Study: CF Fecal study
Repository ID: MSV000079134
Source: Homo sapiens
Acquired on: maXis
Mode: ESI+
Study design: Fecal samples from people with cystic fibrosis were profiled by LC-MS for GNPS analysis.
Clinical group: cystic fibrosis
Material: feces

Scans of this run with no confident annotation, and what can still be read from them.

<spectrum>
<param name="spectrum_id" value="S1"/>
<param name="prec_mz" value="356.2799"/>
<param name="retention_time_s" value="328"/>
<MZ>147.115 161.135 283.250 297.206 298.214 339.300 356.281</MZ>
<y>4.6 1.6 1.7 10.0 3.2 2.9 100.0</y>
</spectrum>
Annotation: Best ion formula, uncertain: C20H38NO4+. This scan alone may not settle the call. (p = 0.77).
Peaks: 356.281 precursor | 297.206 C17H29O4+

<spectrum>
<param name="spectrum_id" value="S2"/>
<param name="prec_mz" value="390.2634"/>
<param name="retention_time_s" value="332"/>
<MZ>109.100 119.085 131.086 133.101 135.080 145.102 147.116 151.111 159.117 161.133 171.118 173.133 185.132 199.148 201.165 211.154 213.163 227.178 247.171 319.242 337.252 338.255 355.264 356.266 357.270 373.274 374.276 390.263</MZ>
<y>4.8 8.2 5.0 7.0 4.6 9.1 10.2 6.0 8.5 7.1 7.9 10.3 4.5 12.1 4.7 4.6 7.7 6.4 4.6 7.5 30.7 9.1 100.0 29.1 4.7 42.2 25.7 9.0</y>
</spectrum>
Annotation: Best ion formula, uncertain: C23H36NO4+. This scan alone may not settle the call. Some main peaks are unassigned, so the spectrum may be mixed.

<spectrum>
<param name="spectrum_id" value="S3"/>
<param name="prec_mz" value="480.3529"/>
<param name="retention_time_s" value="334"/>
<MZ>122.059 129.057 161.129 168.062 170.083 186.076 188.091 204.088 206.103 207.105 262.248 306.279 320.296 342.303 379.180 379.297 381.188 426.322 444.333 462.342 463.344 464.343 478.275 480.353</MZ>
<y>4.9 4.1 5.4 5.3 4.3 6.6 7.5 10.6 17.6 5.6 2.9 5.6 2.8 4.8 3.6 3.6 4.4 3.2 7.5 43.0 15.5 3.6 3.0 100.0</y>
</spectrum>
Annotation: Best ion formula, uncertain: C24H50NO8+. This scan alone may not settle the call. (p = 0.80).
Peaks: 480.353 precursor | 462.342 C24H48NO7+ | 444.333 C24H46NO6+ | 426.322 C24H44NO5+ | 342.303 C20H40NO3+ | 320.296 C21H38NO+ | 206.103 C8H16NO5+ | 204.088 C8H14NO5+ | 188.091 C8H14NO4+ | 186.076 C8H12NO4+ | 170.083 C8H12NO3+

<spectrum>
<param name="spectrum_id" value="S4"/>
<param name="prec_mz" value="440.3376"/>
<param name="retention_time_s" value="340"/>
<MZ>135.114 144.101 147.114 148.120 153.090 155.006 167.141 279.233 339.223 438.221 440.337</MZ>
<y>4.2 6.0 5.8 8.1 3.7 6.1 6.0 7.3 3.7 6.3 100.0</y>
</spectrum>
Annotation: Best ion formula, uncertain: C25H46NO5+. Another ion of the same compound would help confirm this.

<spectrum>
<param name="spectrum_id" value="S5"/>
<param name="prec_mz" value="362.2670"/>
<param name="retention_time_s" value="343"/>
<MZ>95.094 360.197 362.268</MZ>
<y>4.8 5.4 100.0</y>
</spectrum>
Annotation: Best ion formula, uncertain: C20H37NNaO3+. Another ion of the same compound would help confirm this.

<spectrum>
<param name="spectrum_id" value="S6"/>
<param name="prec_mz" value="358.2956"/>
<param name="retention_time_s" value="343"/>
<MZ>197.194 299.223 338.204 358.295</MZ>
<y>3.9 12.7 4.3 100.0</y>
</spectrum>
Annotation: Best ion formula, uncertain: C20H40NO4+. (p = 0.72).
Peaks: 358.295 precursor | 299.223 C17H31O4+

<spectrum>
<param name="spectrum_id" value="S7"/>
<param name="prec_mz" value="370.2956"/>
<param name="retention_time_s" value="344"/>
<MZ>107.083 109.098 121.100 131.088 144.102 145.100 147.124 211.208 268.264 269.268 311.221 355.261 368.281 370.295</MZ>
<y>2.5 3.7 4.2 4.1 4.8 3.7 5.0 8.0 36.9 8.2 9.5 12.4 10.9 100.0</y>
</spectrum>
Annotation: Tentatively the lipid CAR 14:1 (C21H40NO4, [M]+). (p = 0.59).
Peaks: 370.295 precursor | 311.221 C18H31O4+ | 268.264 C17H34NO+ | 145.100 C11H13+ | 144.102 C7H14NO2+ | 121.100 C9H13+

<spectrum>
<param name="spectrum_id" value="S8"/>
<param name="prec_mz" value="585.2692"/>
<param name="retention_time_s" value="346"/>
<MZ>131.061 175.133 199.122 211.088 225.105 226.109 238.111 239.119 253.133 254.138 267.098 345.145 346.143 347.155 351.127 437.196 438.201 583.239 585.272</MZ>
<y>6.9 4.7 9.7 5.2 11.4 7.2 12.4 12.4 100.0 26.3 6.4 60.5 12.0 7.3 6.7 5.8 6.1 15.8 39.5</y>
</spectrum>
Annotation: C33H37N4O6+; most likely C33H36N4O6 as [M+H]+. No structure assigned. Likely class: Tetrapyrroles and derivatives. (p = 0.89).
Ranked candidates for C33H36N4O6 [M+H]+: C=CC1=C(C)C(=Cc2[nH]c(Cc3[nH]c(C=C4NC(=O)C(C)=C4CCC(=O)O)c(CCC(=O)O)c3C)c(C)c2C=C)NC1=O, p=0.14 | C=CC1=C(C)C(=O)NC1=Cc1[nH]c(Cc2[nH]c(C=C3NC(=O)C(C)=C3CCC(=O)O)c(CCC(=O)O)c2C)c(C=C)c1C, p=0.07 | C=C=c1c(C)c(O)[nH]c1=Cc1[nH]c(Cc2[nH]c(C=c3[nH]c(O)c(C)c3=CCC(=O)O)c(CCC(=O)O)c2C)c(C)c1C=C, p=0.04 | something else, p=0.75
Peaks: 585.272 precursor | 351.127 C22H15N4O+ | 347.155 C25H19N2+ | 345.145 C18H21N2O5+ | 267.098 C12H15N2O5+ | 253.133 C16H17N2O+ | 239.119 C15H15N2O+ | 226.109 C11H16NO4+ | 211.088 C13H11N2O+ | 199.122 C13H15N2+ | 175.133 C9H19O3+ | 131.061 C8H7N2+

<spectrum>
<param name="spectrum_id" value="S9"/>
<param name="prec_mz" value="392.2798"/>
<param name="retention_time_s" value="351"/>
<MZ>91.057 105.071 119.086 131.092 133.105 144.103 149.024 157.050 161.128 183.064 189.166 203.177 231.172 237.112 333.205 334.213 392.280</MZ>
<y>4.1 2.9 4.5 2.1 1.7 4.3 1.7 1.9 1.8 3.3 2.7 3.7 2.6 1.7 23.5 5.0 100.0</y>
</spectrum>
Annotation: Tentatively the lipid CAR 16:4 (C23H37NO4, [M+H]+). (p = 0.61).
Peaks: 392.280 precursor | 333.205 C20H29O4+ | 237.112 C13H17O4+ | 183.064 C9H11O4+ | 157.050 C7H9O4+ | 149.024 C8H5O3+ | 144.103 C7H14NO2+ | 119.086 C9H11+ | 105.071 C8H9+

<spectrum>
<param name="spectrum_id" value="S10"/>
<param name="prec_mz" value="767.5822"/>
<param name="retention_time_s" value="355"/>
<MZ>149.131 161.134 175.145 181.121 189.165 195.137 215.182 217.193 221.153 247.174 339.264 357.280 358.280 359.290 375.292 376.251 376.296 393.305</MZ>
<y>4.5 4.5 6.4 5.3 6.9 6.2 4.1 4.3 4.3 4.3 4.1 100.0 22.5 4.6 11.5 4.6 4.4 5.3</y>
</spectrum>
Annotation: Best ion formula, uncertain: C48H79O7+. Another ion of the same compound would help confirm this. (p = 0.78).
Peaks: 375.292 C24H39O3+ | 357.280 C24H37O2+ | 221.153 C14H21O2+ | 195.137 C12H19O2+ | 189.165 C14H21+

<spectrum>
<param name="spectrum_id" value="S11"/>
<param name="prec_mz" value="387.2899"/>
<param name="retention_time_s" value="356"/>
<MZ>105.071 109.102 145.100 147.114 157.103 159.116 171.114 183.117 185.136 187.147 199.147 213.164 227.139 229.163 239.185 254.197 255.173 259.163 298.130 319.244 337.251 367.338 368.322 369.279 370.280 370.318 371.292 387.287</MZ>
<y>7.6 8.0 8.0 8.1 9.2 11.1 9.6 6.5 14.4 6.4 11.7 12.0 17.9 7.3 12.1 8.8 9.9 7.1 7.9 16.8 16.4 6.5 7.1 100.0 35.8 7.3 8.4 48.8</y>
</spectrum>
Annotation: [M+H-2H2O]+ of C25H42O5; probably Cholic Acid, Methyl Ester, COC(=O)CCC(C)C1CCC2C3C(O)CC4CC(O)CCC4(C)C3CC(O)C12C or a near isomer. Likely class: Steroids and steroid derivatives. (p = 0.80).
Ranked candidates for C25H42O5 [M+H-2H2O]+: Cholic Acid, Methyl Ester, COC(=O)CCC(C)C1CCC2C3C(O)CC4CC(O)CCC4(C)C3CC(O)C12C, p=0.23 | something else, p=0.77
Peaks: 387.287 precursor | 369.279 C25H37O2+ | 337.251 C24H33O+ | 319.244 C24H31+ | 255.173 C18H23O+ | 213.164 C16H21+ | 199.147 C15H19+ | 187.147 C14H19+ | 183.117 C14H15+ | 159.116 C12H15+ | 109.102 C8H13+ | 105.071 C8H9+

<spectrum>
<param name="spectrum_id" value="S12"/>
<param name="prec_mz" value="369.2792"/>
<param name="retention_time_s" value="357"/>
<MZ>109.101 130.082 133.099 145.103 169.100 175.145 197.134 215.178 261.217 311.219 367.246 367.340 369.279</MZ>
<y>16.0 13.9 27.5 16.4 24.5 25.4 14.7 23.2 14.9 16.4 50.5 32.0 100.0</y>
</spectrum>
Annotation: Composition C25H37O2+; not identified further. This scan alone may not settle the call.

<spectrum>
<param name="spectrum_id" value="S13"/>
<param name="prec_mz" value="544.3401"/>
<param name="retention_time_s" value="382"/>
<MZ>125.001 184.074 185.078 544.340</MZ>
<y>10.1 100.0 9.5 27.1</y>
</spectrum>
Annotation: Tentatively the lipid LPC 20:4 (C28H50NO7P, [M+H]+). (p = 0.53).
Peaks: 544.340 precursor | 184.074 C5H15NO4P+ | 125.001 C2H6O4P+

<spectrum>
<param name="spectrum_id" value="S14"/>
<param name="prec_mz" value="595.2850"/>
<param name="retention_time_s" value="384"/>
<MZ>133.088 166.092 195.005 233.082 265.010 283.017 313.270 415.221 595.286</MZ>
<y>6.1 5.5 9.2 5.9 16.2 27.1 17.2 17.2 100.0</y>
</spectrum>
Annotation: Composition C25H49NaO12P+; not identified further. Likely class: Glycerophospholipids. (p = 0.99).
Peaks: 595.286 precursor | 415.221 C19H37NaO6P+ | 233.082 C13H13O4+

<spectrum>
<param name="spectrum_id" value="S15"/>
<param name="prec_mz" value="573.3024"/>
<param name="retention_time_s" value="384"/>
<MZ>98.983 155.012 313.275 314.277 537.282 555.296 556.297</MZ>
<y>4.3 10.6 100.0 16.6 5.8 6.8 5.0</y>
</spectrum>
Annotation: Probably LPI 16:0, C25H49O12P, as [M+H]+. (p = 0.72).
Peaks: 555.296 C25H48O11P+ | 537.282 C25H46O10P+ | 313.275 C19H37O3+ | 98.983 H4O4P+

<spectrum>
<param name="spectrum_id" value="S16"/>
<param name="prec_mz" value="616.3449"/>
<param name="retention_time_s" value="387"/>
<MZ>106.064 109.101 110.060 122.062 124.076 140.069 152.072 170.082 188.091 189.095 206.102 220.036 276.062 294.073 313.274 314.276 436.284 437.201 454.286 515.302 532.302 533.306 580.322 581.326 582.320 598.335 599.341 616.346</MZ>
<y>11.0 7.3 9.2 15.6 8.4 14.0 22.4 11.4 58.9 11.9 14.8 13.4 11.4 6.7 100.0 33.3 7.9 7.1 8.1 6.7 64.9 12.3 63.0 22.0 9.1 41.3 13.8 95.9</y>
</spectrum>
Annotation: C27H55NO12P+; most likely C27H54NO12P as [M+H]+. No structure assigned. Likely class: Glycerophospholipids. (p = 0.85).
Ranked candidates for C27H54NO12P [M+H]+: CCCCCCCCCCCCCCCC(=O)OCC(O)COP(=O)(O)OCCNCC1(O)OCC(O)C(O)C1O, p=0.34 | CCCCCCCCCCCCCCCC(=O)OC(CO)COP(=O)(O)OCCNCC1(O)OCC(O)C(O)C1O, p=0.12 | something else, p=0.54
Peaks: 616.346 precursor | 598.335 C27H53NO11P+ | 580.322 C27H51NO10P+ | 436.284 C21H43NO6P+ | 313.274 C19H37O3+ | 294.073 C10H17NO7P+ | 220.036 C7H11NO5P+ | 206.102 C8H16NO5+ | 188.091 C8H14NO4+ | 170.082 C8H12NO3+ | 152.072 C8H10NO2+ | 140.069 C7H10NO2+ | 124.076 C7H10NO+ | 122.062 C7H8NO+ | 110.060 C6H8NO+ | 109.101 C8H13+ | 106.064 C7H8N+

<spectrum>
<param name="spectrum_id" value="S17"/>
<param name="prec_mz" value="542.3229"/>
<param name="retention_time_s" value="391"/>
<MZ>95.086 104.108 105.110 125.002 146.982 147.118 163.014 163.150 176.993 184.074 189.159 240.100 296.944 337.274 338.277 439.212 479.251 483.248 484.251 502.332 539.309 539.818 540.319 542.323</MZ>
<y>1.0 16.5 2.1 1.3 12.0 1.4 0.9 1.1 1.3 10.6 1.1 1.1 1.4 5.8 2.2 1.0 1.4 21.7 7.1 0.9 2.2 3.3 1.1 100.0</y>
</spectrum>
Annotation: C26H50NNaO7P+; most likely C26H50NO7P as [M+Na]+. No structure assigned. Likely class: Glycerophospholipids. (p = 0.96).
Peaks: 483.248 C23H41NaO7P+ | 176.993 C3H7NaO5P+ | 147.118 C11H15+ | 146.982 C2H5NaO4P+ | 104.108 C5H14NO+ | 95.086 C7H11+

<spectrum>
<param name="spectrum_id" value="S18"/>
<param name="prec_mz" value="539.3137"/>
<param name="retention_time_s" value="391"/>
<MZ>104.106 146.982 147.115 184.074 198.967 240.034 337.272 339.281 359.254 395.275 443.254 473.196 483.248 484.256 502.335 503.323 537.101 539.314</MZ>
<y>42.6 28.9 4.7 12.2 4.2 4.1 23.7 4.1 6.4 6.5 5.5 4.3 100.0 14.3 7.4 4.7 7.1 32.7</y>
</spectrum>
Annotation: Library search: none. Formula: undetermined. Precursor loses C4H8 to 483.248. By mass alone: 104.106 C5H14NO+. Commonly read as 104.106 (choline), though other structures fit.

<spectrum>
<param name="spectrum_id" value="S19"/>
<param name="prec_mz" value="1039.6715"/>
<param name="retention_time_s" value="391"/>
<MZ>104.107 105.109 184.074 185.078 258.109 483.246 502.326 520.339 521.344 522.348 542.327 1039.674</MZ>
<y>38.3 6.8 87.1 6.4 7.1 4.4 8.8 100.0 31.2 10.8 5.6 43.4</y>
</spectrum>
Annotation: Best ion formula, uncertain: C52H101N2O14P2+.
